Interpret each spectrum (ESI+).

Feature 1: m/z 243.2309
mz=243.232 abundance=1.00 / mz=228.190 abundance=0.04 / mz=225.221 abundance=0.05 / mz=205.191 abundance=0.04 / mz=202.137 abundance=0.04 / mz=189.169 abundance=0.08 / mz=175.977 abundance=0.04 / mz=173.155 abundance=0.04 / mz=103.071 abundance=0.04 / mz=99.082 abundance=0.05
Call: Composition C15H31O2+; not identified further. This scan alone may not settle the call. It comes off at 7.2 min.

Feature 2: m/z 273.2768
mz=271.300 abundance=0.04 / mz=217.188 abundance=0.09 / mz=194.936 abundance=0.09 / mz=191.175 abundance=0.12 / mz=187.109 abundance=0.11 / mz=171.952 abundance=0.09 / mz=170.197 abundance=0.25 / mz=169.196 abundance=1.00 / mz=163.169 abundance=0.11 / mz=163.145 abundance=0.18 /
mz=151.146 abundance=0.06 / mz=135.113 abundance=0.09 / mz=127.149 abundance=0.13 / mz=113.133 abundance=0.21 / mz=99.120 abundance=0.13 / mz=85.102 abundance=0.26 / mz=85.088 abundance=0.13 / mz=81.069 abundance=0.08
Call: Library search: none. No formula scored well. It comes off at 7.4 min.

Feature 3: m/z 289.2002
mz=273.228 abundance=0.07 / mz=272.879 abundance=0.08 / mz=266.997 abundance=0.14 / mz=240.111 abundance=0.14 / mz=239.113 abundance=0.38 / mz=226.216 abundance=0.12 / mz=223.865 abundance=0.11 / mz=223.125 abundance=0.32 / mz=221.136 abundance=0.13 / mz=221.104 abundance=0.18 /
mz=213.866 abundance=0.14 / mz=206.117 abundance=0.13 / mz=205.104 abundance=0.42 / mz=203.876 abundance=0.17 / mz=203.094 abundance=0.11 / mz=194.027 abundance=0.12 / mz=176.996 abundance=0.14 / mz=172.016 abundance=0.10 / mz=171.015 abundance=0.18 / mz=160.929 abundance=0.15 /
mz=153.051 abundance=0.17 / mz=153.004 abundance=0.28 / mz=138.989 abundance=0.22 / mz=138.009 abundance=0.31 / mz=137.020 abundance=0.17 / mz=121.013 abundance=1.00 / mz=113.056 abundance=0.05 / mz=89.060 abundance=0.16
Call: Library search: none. No formula scored well. Mass differences fit C5H8 to 221.136. Low-mass fragments fit 89.060 C4H9O2+. Possible markers: 89.060 (polyethylene glycol unit). It comes off at 6.8 min.

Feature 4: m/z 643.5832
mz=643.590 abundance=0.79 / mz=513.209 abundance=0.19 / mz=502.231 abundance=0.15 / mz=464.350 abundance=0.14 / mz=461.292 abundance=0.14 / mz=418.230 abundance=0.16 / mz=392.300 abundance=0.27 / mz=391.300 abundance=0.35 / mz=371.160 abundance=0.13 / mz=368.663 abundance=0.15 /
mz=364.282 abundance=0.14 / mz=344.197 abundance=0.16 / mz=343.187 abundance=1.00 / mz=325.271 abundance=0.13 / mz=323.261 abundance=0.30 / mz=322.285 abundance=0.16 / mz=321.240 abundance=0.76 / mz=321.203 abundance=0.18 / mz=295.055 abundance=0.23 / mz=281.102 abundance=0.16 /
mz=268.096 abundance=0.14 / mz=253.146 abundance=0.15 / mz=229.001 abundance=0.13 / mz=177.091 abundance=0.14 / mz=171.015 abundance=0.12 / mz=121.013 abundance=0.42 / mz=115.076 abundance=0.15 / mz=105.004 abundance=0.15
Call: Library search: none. No formula scored well. Low-mass fragments fit 115.076 C6H11O2+. It comes off at 6.8 min.

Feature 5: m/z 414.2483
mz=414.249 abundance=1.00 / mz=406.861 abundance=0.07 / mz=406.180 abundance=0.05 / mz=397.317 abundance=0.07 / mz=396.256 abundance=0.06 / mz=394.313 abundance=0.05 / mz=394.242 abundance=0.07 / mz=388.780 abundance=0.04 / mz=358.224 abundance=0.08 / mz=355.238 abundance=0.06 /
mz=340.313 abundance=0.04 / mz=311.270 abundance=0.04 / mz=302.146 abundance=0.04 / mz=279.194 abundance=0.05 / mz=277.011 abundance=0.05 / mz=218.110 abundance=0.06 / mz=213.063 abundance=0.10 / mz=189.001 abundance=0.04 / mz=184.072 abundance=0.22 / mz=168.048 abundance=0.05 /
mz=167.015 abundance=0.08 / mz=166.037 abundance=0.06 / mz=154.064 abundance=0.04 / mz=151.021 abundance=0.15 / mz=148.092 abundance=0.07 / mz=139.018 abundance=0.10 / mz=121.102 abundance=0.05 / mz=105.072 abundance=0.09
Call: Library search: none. No formula scored well. Mass differences fit HF to 394.242. It comes off at 7.3 min.

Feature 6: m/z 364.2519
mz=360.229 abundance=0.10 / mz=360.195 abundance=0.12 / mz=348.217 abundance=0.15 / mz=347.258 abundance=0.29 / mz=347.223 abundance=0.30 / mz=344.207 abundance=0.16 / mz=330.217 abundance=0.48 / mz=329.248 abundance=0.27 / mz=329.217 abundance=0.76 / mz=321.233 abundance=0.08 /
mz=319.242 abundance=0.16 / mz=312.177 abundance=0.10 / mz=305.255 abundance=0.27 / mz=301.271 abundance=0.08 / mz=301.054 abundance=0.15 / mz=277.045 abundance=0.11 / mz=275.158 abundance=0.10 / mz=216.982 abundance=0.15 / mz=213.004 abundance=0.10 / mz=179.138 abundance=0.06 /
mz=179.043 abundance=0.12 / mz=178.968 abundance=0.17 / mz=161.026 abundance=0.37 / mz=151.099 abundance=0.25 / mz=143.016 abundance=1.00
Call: Ion formula probably C18H38NO4S+. It comes off at 7.0 min.

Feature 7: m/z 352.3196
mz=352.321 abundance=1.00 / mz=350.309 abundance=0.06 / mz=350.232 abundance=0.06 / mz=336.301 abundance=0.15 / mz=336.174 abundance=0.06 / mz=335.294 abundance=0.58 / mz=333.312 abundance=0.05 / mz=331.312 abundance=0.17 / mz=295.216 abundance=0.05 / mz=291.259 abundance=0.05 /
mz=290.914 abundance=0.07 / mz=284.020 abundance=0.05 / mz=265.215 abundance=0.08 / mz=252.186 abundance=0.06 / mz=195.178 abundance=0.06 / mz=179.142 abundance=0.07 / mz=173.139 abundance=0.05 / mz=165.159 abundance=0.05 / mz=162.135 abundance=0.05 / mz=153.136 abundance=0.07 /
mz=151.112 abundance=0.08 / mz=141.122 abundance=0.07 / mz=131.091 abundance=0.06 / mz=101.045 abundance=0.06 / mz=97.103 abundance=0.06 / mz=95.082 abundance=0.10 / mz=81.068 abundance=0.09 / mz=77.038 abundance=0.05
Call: Ion formula probably C22H42NO2+. This scan alone may not settle the call. (p = 0.81). It comes off at 7.0 min.
Peak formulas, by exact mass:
- 352.321 precursor
- 335.294 C22H39O2+ (NH3 lost)
- 265.215 C17H29O2+ (C5H13N lost)
- 179.142 C12H19O+
- 151.112 C10H15O+
- 77.038 C6H5+

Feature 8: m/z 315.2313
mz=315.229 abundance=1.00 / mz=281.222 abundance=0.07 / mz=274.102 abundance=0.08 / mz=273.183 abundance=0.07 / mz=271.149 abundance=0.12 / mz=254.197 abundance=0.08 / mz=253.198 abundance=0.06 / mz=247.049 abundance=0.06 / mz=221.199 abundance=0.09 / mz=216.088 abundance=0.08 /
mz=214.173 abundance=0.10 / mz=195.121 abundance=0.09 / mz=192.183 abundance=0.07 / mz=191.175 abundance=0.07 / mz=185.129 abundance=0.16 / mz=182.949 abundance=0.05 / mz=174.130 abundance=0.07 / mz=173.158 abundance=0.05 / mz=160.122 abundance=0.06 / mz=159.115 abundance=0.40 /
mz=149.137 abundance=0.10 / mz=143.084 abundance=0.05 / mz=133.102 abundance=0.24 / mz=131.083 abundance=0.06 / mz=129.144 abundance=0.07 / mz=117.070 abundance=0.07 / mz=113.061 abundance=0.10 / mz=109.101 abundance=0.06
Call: Ion formula probably C21H31O2+. It comes off at 7.4 min.

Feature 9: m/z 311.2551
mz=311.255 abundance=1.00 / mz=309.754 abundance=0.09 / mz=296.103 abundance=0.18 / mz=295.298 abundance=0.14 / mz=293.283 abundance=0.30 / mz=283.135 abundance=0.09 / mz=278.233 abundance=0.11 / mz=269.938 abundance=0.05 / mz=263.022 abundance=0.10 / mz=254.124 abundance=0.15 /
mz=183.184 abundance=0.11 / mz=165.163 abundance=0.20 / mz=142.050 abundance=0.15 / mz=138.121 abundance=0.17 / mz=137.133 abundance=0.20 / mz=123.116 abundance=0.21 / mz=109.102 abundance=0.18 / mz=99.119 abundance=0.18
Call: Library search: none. No formula scored well. Low-mass fragments fit 109.102 C8H13+. It comes off at 6.9 min.

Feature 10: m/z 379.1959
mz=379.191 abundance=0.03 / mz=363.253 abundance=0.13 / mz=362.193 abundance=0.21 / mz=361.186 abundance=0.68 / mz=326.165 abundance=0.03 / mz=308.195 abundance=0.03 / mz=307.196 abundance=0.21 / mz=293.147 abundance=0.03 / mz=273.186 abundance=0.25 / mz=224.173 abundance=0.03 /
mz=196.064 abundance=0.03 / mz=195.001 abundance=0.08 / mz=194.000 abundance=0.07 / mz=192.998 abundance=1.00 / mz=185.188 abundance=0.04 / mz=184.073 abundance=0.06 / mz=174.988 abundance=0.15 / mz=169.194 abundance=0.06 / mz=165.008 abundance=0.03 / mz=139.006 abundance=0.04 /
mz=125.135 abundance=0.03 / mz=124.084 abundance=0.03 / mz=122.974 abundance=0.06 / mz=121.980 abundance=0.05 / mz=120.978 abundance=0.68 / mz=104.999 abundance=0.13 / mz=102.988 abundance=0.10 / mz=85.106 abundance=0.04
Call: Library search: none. No formula scored well. Mass differences fit H2O to 361.186. Low-mass fragments fit 169.194 C12H25+. It comes off at 7.3 min.

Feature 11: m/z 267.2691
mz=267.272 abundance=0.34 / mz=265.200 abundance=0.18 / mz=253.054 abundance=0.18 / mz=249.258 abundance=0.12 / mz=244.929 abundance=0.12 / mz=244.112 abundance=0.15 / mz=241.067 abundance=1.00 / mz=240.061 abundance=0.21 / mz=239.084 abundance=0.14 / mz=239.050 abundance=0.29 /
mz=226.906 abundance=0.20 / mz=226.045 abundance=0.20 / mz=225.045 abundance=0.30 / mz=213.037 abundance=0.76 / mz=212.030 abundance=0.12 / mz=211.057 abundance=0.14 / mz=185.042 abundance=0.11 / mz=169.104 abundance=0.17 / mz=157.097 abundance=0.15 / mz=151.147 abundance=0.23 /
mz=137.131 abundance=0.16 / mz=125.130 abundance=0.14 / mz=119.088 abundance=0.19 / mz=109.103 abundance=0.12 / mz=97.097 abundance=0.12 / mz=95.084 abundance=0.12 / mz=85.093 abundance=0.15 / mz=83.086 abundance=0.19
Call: Ion formula probably C18H35O+. Some main peaks are unassigned, so the spectrum may be mixed. It comes off at 6.8 min.

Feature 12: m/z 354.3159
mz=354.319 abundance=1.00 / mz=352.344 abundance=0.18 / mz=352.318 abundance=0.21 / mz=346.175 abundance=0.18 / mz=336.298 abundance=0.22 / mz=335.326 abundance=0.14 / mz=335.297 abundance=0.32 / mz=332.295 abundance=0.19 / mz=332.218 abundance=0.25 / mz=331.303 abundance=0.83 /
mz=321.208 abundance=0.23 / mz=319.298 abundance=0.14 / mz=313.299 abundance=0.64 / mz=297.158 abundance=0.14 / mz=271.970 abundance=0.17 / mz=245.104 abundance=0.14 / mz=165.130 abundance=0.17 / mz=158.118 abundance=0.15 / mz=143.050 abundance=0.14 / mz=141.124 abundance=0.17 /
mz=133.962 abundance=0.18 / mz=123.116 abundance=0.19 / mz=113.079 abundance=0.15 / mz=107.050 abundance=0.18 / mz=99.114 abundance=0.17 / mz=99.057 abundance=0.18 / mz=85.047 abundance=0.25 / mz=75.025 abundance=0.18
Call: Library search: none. No formula scored well. Low-mass fragments fit 123.116 C9H15+. It comes off at 6.8 min.

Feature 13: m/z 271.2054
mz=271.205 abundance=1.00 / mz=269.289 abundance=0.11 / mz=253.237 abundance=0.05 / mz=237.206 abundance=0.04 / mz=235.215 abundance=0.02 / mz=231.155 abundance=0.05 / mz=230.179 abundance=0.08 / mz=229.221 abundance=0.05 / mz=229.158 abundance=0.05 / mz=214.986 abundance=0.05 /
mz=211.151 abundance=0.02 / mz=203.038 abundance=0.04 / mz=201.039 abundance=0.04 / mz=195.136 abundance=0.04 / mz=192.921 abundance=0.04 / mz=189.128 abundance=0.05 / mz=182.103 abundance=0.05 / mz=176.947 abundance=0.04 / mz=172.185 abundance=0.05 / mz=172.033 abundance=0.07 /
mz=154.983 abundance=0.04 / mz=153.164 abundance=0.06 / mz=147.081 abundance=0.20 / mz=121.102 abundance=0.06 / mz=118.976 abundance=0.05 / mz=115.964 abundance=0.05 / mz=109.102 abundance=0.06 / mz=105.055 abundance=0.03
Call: Ion formula probably C19H27O+. It comes off at 7.0 min.

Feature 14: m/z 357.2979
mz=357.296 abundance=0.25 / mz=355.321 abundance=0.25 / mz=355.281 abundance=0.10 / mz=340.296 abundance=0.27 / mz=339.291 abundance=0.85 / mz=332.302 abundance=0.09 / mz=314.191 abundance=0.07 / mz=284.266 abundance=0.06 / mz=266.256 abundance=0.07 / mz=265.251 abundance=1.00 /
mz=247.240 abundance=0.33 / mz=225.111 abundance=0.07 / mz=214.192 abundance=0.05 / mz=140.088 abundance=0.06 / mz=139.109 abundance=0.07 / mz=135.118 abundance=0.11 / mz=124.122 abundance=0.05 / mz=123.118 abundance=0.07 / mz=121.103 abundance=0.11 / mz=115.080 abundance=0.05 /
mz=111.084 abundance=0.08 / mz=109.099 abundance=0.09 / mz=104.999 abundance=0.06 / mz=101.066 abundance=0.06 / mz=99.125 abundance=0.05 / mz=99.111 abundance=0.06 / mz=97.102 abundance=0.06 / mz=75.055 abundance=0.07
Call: Likely formula C21H40O4 ([M+H]+, ion C21H41O4+). This scan alone may not settle the call. (p = 0.76). It comes off at 7.4 min.
Peak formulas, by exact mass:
- 357.296 precursor
- 339.291 C21H39O3+ (H2O lost)
- 265.251 C18H33O+ (C3H8O3 lost)
- 247.240 C18H31+
- 97.102 C7H13+

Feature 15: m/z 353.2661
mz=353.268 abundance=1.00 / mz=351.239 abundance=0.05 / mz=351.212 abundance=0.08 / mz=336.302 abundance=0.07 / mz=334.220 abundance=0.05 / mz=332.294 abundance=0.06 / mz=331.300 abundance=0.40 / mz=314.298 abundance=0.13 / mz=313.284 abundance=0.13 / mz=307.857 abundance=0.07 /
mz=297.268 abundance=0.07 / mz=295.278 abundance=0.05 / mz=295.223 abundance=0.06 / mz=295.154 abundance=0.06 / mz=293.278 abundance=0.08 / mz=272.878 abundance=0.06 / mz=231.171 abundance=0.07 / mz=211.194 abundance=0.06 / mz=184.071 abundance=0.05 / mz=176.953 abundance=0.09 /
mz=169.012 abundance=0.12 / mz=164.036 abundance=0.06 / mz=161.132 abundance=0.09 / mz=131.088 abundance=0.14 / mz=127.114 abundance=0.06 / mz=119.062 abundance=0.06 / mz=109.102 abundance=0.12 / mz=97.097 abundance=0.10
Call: Composition C19H38NaO4+; not identified further. Another ion of the same compound would help confirm this. It comes off at 7.2 min.

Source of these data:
Source: Homo sapiens
Acquired on: maXis
Dentition stage: Mixed
Material: saliva
Method: C18 reverse phase, ESI positive, maXis
Extract: methanol-water (4:1)
Clinical group: severe dental caries
Project: Children Saliva
Tags: Saliva Childhood Caries Health
Accession: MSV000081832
